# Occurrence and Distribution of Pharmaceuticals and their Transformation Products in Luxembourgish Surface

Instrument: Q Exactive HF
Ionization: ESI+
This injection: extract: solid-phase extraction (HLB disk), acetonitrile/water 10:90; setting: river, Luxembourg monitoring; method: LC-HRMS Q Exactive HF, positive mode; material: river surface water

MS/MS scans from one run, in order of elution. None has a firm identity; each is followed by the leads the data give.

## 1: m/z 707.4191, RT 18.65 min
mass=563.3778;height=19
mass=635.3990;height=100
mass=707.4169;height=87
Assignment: Ion C33H64NaO14+, likely [M+Na]+ of C33H64O14; structure open. Class: Carboxylic acids and derivatives. This ion alone may not settle the call.

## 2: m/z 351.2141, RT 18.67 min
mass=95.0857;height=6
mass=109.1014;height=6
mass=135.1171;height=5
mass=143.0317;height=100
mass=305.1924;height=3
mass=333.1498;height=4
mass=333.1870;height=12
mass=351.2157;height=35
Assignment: Best ion formula, uncertain: C18H32NaO5+. This ion alone may not settle the call.
Peaks:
- 95.0857: C7H11+
- 109.1014: C8H13+
- 135.1171: C10H15+
- 143.0317: C4H8NaO4+
- 351.2157: C18H32NaO5+ precursor

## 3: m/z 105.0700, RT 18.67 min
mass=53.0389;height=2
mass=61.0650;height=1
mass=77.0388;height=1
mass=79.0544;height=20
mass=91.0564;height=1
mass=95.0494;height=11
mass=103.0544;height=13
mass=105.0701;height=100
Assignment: Ion formula C8H9+; adduct and structure open.

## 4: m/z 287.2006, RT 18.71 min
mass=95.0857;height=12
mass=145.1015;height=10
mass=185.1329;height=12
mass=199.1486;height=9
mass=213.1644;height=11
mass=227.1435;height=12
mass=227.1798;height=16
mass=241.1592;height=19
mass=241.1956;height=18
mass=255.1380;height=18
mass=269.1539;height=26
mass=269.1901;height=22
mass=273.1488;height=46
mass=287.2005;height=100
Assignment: Ion formula C19H27O2+; adduct and structure open.
Peaks:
- 95.0857: C7H11+
- 145.1015: C11H13+
- 185.1329: C14H17+
- 199.1486: C15H19+
- 213.1644: C16H21+
- 227.1435: C16H19O+
- 227.1798: C17H23+
- 241.1592: C17H21O+
- 241.1956: C18H25+
- 269.1901: C19H25O+
- 287.2005: C19H27O2+ precursor

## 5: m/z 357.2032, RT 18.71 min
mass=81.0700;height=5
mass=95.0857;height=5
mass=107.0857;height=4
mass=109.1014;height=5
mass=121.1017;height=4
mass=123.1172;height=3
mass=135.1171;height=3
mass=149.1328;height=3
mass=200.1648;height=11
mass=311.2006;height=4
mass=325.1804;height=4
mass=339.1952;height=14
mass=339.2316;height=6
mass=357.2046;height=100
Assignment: Ion C20H30NaO4+, likely [M+Na]+ of C20H30O4; structure open.
Peaks:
- 81.0700: C6H9+
- 95.0857: C7H11+
- 107.0857: C8H11+
- 109.1014: C8H13+
- 121.1017: C9H13+
- 123.1172: C9H15+
- 135.1171: C10H15+
- 149.1328: C11H17+
- 357.2046: C20H30NaO4+ precursor

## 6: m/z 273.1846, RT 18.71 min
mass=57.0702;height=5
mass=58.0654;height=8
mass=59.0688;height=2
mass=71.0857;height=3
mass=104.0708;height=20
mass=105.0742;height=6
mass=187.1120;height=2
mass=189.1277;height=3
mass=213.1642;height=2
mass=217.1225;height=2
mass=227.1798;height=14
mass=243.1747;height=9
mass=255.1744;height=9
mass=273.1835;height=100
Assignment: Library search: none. No confident formula. Losses from the precursor: H2O to 255.1744, CH2O to 243.1747, CH2O2 to 227.1798, C2H4O2 to 213.1642. Low-mass fragments fit 71.0857 C5H11+, 58.0654 C3H8N+, 57.0702 C4H9+.

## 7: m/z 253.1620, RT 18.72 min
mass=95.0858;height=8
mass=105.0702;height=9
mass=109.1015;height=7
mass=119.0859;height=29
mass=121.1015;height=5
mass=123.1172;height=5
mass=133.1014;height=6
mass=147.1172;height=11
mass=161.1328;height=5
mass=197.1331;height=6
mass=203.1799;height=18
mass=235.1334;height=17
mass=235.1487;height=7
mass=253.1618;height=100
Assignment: Best ion formula, uncertain: C15H25OS+. A better scan would help confirm this.
Peaks:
- 95.0858: C7H11+
- 105.0702: C8H9+
- 109.1015: C8H13+
- 119.0859: C9H11+
- 121.1015: C9H13+
- 123.1172: C9H15+
- 133.1014: C10H13+
- 147.1172: C11H15+
- 161.1328: C12H17+
- 203.1799: C15H23+
- 253.1618: C15H25OS+ precursor

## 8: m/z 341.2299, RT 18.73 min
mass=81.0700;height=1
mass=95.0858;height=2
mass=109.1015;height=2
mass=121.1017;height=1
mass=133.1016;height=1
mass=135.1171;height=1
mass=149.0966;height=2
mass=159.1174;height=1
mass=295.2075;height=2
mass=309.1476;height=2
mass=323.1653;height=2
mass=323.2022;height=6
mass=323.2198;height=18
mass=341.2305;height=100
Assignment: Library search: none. No confident formula. Losses from the precursor: H2O to 323.2198. Low-mass fragments fit 159.1174 C12H15+, 135.1171 C10H15+, 133.1016 C10H13+, 121.1017 C9H13+, 109.1015 C8H13+, 95.0858 C7H11+, 81.0700 C6H9+.

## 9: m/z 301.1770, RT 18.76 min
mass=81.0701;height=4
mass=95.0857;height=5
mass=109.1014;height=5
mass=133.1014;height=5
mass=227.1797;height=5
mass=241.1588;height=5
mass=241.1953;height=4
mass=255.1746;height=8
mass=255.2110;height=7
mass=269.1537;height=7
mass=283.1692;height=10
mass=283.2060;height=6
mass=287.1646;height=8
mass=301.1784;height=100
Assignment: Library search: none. No confident formula. Low-mass fragments fit 133.1014 C10H13+, 109.1014 C8H13+, 95.0857 C7H11+, 81.0701 C6H9+.

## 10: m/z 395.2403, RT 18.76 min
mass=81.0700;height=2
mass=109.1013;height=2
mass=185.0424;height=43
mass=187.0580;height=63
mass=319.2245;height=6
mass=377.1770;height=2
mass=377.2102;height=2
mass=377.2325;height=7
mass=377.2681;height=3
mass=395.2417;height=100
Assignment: Best ion formula, uncertain: C20H36NaO6+.
Peaks:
- 185.0424: C6H10NaO5+
- 187.0580: C6H12NaO5+
- 319.2245: C18H32NaO3+
- 395.2417: C20H36NaO6+ precursor

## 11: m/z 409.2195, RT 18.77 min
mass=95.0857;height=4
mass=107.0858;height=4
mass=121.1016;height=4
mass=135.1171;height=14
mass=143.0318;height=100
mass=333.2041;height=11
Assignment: Ion C20H34NaO7+, likely [M+Na]+ of C20H34O7; structure open.
Peaks:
- 121.1016: C9H13+
- 135.1171: C10H15+
- 143.0318: C4H8NaO4+
- 333.2041: C18H30NaO4+

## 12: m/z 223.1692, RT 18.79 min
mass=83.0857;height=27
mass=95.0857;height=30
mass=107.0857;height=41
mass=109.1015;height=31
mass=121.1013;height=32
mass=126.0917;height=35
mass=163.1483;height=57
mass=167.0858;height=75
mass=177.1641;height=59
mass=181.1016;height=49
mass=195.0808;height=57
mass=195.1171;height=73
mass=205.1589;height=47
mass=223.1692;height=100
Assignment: Ion C14H23O2+, likely [M+H]+ of C14H22O2; structure open.
Peaks:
- 83.0857: C6H11+
- 95.0857: C7H11+
- 107.0857: C8H11+
- 109.1015: C8H13+
- 121.1013: C9H13+
- 163.1483: C12H19+
- 177.1641: C13H21+
- 205.1589: C14H21O+
- 223.1692: C14H23O2+ precursor

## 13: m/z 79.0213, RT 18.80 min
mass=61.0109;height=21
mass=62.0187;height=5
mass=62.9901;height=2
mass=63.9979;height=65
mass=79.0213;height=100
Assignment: Best structure, with high confidence: Dimethyl sulfoxide, C[S+](C)[O-] (C2H6OS, [M+H]+).
Peaks:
- 61.0109: C2H5S+
- 79.0213: C2H7OS+ precursor
Chance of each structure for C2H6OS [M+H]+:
- 90% Dimethyl sulfoxide, C[S+](C)[O-]
- 10% not listed

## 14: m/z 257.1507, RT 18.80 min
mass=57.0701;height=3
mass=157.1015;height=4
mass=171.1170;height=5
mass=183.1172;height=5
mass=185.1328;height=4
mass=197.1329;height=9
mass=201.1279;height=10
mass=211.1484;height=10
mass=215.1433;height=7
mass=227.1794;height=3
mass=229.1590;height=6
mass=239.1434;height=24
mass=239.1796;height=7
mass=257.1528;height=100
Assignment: Ion C15H22NaO2+, likely [M+Na]+ of C15H22O2; structure open. This ion alone may not settle the call.
Peaks:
- 57.0701: C4H9+
- 157.1015: C12H13+
- 171.1170: C13H15+
- 183.1172: C14H15+
- 185.1328: C14H17+
- 197.1329: C15H17+
- 201.1279: C14H17O+
- 215.1433: C15H19O+
- 257.1528: C15H22NaO2+ precursor

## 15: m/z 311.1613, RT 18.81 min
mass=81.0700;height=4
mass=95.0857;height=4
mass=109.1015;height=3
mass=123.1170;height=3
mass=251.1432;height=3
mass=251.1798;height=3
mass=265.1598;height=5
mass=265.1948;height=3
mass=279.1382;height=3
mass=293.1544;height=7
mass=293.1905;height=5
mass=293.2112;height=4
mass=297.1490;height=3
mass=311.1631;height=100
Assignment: Best ion formula, uncertain: C18H24NaO3+. This ion alone may not settle the call.
Peaks:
- 81.0700: C6H9+
- 95.0857: C7H11+
- 109.1015: C8H13+
- 123.1170: C9H15+
- 251.1432: C18H19O+
- 311.1631: C18H24NaO3+ precursor
